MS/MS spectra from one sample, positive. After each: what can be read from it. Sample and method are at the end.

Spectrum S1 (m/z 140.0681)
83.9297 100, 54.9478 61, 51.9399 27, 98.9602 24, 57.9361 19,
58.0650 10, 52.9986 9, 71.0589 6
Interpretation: Reads as inorganic or metal-containing ion. (p = 0.80).

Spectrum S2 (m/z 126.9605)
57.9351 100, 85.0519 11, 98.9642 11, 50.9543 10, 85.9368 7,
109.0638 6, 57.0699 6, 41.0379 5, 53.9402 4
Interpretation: Reads as inorganic or metal-containing ion. (p = 0.80).

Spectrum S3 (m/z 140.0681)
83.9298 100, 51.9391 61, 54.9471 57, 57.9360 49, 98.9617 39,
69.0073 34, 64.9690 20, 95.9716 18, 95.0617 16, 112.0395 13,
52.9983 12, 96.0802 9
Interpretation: Reads as inorganic or metal-containing ion. (p = 0.80).

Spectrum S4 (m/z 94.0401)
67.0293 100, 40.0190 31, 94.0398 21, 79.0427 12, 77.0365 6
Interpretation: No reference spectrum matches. No formula scored well. Mass differences fit HCN to 67.0293. Fragments with one fitting formula: 67.0293 C3H3N2+.

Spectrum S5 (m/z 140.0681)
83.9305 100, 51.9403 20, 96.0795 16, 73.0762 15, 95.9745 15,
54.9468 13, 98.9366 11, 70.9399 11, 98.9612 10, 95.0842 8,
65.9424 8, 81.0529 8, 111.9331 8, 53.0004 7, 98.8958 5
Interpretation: Reads as inorganic or metal-containing ion. (p = 0.80).

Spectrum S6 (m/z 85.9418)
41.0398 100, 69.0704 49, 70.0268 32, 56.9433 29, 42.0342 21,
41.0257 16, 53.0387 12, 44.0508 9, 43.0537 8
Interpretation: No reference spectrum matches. No formula scored well.

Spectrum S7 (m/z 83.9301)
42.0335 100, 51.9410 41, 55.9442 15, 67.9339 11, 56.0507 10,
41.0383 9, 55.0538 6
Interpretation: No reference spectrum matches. No formula scored well.

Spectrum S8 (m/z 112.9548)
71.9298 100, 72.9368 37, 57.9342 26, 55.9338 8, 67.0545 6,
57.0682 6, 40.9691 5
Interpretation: Reads as inorganic or metal-containing ion. (p = 0.80).

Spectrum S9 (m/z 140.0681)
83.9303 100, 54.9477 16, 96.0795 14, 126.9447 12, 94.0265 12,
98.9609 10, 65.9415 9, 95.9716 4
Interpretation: Reads as inorganic or metal-containing ion. (p = 0.80).

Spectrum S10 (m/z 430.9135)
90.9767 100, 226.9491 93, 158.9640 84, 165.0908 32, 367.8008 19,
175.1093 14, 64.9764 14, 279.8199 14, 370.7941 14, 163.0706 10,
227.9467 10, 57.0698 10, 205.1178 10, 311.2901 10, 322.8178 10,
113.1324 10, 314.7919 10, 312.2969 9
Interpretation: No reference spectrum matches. No formula scored well. Fragments with one fitting formula: 165.0908 C10H13O2+, 113.1324 C8H17+, 57.0698 C4H9+.

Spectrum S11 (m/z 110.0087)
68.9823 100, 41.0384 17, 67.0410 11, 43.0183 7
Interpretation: Reads as inorganic or metal-containing ion. (p = 0.80).

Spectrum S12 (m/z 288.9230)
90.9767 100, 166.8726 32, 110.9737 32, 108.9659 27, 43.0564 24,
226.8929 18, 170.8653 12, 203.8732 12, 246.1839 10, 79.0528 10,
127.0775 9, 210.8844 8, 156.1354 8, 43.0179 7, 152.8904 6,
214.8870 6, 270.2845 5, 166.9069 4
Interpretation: Reads as inorganic or metal-containing ion. (p = 0.65).

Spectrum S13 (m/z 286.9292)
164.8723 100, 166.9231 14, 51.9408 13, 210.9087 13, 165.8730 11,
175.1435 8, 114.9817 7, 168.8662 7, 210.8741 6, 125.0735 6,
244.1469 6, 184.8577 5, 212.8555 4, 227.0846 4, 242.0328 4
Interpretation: Reads as inorganic or metal-containing ion. (p = 0.65).

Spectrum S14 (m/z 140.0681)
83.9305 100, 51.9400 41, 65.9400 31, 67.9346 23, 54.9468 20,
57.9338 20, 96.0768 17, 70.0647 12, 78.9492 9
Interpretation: Reads as inorganic or metal-containing ion. (p = 0.80).

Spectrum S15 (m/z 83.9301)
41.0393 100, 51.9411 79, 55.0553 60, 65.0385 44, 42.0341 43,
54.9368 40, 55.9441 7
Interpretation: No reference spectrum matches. No formula scored well.

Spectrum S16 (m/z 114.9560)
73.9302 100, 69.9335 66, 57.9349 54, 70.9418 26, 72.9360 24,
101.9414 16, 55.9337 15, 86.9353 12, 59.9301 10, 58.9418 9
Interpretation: Reads as inorganic or metal-containing ion. (p = 0.80).

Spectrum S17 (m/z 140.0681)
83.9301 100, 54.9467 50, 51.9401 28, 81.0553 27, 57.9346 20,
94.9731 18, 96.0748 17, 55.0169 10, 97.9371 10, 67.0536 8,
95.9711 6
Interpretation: Reads as inorganic or metal-containing ion. (p = 0.80).

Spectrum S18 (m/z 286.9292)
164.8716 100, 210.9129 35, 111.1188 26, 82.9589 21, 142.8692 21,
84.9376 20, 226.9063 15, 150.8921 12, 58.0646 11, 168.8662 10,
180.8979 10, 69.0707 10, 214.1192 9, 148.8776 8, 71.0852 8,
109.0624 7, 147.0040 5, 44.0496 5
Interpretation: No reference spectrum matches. No formula scored well. Fragments with one fitting formula: 71.0852 C5H11+, 58.0646 C3H8N+.

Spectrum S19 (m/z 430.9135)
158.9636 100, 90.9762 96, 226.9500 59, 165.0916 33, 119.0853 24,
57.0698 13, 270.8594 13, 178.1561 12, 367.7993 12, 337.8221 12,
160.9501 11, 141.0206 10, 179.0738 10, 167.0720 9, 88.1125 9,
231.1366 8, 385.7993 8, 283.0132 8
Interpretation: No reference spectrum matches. No formula scored well. Fragments with one fitting formula: 119.0853 C9H11+, 57.0698 C4H9+.

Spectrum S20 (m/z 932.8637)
74.0970 100, 69.0691 5 [C5H9+]
Interpretation: Ion formula probably C59H114NO6+. (p = 0.82).

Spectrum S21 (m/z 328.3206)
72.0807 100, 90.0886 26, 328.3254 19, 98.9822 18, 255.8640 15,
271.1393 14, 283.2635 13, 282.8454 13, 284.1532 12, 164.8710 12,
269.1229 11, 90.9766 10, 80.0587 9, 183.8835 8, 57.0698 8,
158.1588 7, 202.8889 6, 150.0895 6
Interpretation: Ion formula C20H42NO2+; adduct and structure open.

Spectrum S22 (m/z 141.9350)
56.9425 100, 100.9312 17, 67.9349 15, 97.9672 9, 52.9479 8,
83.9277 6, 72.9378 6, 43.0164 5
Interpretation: Reads as inorganic or metal-containing ion. (p = 0.80).

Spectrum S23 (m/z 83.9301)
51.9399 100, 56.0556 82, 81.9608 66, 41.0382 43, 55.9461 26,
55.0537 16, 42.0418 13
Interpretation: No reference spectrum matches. No formula scored well.

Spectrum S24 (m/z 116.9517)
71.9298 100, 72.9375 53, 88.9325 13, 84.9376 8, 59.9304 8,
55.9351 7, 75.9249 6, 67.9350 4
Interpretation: Reads as inorganic or metal-containing ion. (p = 0.80).

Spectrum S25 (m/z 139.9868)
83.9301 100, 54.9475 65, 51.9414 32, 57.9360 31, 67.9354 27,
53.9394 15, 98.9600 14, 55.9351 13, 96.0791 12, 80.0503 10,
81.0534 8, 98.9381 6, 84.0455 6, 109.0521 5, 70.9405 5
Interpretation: Reads as inorganic or metal-containing ion. (p = 0.80).

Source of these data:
Source: Homo sapiens
MS platform: 6545 Q-TOF LC/MS
Data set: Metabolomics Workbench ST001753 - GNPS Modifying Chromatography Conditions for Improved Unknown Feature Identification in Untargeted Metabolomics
Keywords: GNPS
